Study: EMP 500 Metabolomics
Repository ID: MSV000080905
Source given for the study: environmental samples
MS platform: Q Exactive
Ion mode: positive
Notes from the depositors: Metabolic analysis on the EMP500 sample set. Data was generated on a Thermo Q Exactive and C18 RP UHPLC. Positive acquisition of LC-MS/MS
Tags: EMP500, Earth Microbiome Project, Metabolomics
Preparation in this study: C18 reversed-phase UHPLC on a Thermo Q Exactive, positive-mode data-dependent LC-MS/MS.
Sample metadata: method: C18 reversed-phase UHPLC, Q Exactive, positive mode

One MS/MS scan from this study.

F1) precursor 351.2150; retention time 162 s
69.0702 (10%) C5H9+
79.0544 (10%) C6H7+
81.0701 (13%) C6H9+
93.0699 (14%) C7H9+
95.0854 (11%) C7H11+
105.0697 (12%) C8H9+
109.0648 (10%) C7H9O+
128.1071 (23%)
131.0856 (10%) C10H11+
157.1009 (10%) C12H13+
315.1951 (12%) C20H27O3+
333.2040 (12%)
334.2367 (10%)
351.2145 (100%) precursor
Ion formula C20H31O5+; adduct and structure open.
